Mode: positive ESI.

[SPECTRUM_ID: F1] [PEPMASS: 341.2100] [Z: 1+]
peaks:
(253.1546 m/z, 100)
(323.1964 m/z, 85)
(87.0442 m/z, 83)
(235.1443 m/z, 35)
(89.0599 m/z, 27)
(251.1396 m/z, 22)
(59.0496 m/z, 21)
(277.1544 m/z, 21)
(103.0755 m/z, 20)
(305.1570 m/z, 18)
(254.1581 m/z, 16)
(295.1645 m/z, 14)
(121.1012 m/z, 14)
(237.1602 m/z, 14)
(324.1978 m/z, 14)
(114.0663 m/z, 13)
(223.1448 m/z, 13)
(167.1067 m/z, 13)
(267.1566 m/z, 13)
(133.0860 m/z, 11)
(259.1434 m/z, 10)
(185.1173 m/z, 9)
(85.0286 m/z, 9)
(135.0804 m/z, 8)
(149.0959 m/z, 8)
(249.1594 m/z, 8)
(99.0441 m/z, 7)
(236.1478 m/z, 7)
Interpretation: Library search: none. Tentative formulas, best first: C15H34O6P+ (score 0.28, explains 72%). Low-mass fragments fit 121.1012 C9H13+, 89.0599 C4H9O2+, 87.0442 C4H7O2+, 85.0286 C4H5O2+, 59.0496 C3H7O+. Possible markers: 89.0599 (polyethylene glycol unit). Retention time: 1.9 min.

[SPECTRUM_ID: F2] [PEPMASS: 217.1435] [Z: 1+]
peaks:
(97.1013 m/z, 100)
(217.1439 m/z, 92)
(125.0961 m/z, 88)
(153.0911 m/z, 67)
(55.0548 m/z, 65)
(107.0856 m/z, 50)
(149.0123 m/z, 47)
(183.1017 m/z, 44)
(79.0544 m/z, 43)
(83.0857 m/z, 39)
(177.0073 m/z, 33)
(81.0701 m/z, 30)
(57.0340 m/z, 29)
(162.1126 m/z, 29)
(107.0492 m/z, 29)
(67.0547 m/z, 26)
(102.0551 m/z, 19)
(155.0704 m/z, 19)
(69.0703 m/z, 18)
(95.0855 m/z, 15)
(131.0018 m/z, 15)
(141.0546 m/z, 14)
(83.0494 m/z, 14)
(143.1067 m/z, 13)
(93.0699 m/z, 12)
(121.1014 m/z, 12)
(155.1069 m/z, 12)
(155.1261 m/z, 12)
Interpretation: A weak lead: MG 8:1, C11H20O4, [M+H]+. Estimated probability 0.53. Retention time: 1.9 min.
Fragment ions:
- 217.1439 C11H21O4+ (precursor)
- 183.1017 C10H15O3+ loss of CH6O
- 155.1069 C9H15O2+ loss of C2H6O2
- 155.0704 C8H11O3+ loss of C3H10O
- 153.0911 C9H13O2+ loss of C2H8O2
- 143.1067 C8H15O2+ loss of C3H6O2
- 125.0961 C8H13O+ loss of C3H8O3
- 121.1014 C9H13+ loss of C2H8O4
- 107.0856 C8H11+
- 107.0492 C7H7O+
- 97.1013 C7H13+
- 95.0855 C7H11+
- 93.0699 C7H9+
- 83.0857 C6H11+
- 83.0494 C5H7O+
- 81.0701 C6H9+
- 79.0544 C6H7+
- 69.0703 C5H9+
- 67.0547 C5H7+
- 57.0340 C3H5O+
- 55.0548 C4H7+

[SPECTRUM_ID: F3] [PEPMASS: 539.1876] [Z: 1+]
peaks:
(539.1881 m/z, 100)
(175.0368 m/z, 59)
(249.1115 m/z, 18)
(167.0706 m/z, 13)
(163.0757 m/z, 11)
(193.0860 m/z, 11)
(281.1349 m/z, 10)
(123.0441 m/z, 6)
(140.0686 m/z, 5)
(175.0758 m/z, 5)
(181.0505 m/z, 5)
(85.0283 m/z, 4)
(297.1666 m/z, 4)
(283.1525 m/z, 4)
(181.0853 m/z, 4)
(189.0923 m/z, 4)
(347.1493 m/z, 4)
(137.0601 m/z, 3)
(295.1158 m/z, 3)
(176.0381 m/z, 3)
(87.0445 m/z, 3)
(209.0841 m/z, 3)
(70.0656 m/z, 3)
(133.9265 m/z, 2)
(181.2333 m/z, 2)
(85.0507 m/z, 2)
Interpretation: Tentative composition C27H32NaO10+. This ion alone may not settle the call. Estimated probability 0.80. Retention time: 1.9 min.
Fragment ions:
- 539.1881 C27H32NaO10+ (precursor)
- 347.1493 C19H23O6+
- 281.1349 C13H22NaO5+
- 193.0860 C11H13O3+
- 189.0923 C12H13O2+
- 181.0853 C10H13O3+
- 181.0505 C9H9O4+
- 175.0758 C11H11O2+
- 175.0368 C8H8NaO3+
- 167.0706 C9H11O3+
- 163.0757 C10H11O2+
- 137.0601 C8H9O2+
- 123.0441 C7H7O2+
- 87.0445 C4H7O2+
- 85.0283 C4H5O2+

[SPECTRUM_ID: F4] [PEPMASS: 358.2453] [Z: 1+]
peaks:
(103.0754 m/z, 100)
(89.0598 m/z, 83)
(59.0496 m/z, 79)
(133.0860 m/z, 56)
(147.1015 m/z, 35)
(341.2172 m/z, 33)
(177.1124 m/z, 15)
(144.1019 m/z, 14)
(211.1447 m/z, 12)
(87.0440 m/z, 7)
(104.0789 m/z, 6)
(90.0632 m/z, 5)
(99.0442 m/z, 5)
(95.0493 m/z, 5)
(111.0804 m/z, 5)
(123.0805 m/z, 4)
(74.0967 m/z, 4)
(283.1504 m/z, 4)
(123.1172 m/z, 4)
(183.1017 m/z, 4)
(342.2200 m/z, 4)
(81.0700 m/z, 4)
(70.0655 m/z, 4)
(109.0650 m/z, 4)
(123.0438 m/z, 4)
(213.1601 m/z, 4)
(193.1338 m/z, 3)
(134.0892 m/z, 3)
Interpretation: [M+NH4]+ of C15H32O8, probably COCCOCCOCCOCCOCCOCCOCCO. Estimated probability 0.77. Retention time: 2.0 min.
Candidates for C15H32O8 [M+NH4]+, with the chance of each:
- COCCOCCOCCOCCOCCOCCOCCO: 0.77
- other: 0.23
Fragment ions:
- 341.2172 C15H33O8+ loss of NH3
- 177.1124 C8H17O4+
- 147.1015 C7H15O3+ (piece *CCOCCOCCOC)
- 133.0860 C6H13O3+
- 123.1172 C9H15+
- 123.0805 C8H11O+
- 111.0804 C7H11O+
- 103.0754 C5H11O2+ (piece *CCOCCOC)
- 99.0442 C5H7O2+
- 95.0493 C6H7O+
- 89.0598 C4H9O2+
- 87.0440 C4H7O2+
- 59.0496 C3H7O+

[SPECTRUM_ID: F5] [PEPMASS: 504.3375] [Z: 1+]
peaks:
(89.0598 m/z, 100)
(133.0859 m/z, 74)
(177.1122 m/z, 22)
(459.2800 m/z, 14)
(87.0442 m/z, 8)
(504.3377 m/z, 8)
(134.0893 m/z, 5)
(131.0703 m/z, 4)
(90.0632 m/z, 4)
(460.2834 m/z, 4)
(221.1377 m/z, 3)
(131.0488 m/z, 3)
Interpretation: Tentatively CCOCCOCCOCCOCCOCCOCCOCCOCCOCCOCCO (C22H46O11, [M+NH4]+). Estimated probability 0.64. Retention time: 2.0 min.
Candidates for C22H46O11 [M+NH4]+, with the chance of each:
- CCOCCOCCOCCOCCOCCOCCOCCOCCOCCOCCO: 0.64
- OCCOCCOCCOCCOCCCCOCCOCCOCCOCCOCCO: 0.03
- other: 0.33
Fragment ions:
- 504.3377 C22H50NO11+ (precursor)
- 459.2800 C20H43O11+ loss of C2H7N
- 177.1122 C8H17O4+
- 133.0859 C6H13O3+
- 131.0703 C6H11O3+
- 89.0598 C4H9O2+
- 87.0442 C4H7O2+

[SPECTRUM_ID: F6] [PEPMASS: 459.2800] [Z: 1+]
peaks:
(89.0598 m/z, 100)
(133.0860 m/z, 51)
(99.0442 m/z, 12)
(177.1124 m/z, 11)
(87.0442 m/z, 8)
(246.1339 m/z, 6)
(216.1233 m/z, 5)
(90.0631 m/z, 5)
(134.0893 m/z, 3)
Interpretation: [M+H]+ of C20H42O11, probably decaethylene glycol, OCCOCCOCCOCCOCCOCCOCCOCCOCCOCCO. Likely class: Organooxygen compounds. Estimated probability 0.77. Retention time: 2.0 min.
Candidates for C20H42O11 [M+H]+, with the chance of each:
- decaethylene glycol, OCCOCCOCCOCCOCCOCCOCCOCCOCCOCCO: 0.77
- other: 0.23
Fragment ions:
- 177.1124 C8H17O4+ (piece *CCOCCOCCOCCO)
- 133.0860 C6H13O3+ (piece *CCOCCOCCO)
- 99.0442 C5H7O2+
- 89.0598 C4H9O2+ (piece *CCOCCO)
- 87.0442 C4H7O2+

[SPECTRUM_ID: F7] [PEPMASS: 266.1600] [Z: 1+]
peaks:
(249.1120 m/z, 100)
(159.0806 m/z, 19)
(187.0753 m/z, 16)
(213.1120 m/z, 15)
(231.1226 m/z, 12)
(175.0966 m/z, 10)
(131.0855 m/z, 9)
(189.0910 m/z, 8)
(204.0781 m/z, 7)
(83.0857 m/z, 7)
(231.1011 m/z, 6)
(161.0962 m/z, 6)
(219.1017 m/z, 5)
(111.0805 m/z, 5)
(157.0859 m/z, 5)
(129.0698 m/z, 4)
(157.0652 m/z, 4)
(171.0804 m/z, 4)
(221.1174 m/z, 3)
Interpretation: The ion is C11H24NO6+. Much of the strong signal is not assigned to this ion. Retention time: 2.0 min.

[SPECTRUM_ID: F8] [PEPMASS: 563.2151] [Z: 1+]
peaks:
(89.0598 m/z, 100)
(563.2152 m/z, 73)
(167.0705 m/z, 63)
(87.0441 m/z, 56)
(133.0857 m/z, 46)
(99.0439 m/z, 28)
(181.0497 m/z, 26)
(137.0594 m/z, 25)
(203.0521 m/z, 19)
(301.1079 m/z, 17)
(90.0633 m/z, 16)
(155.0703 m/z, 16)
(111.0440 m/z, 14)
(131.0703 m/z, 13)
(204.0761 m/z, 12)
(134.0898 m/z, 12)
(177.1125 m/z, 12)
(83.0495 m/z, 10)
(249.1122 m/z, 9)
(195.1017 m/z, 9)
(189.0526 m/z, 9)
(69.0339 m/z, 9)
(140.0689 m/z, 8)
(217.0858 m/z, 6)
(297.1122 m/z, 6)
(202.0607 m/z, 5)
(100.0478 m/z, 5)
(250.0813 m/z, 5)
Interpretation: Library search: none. No confident formula. Low-mass fragments fit 89.0598 C4H9O2+, 87.0441 C4H7O2+, 69.0339 C4H5O+. Possible markers: 89.0598 (polyethylene glycol unit). Retention time: 2.0 min.

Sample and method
Organism: Homo sapiens
MS platform: Q Exactive
Method: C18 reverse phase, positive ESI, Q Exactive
Material: feces
Time: day 8
Extract: ethanol-water (9:1)
Tags: SEED, untargeted metabolomics, fecal
Accession: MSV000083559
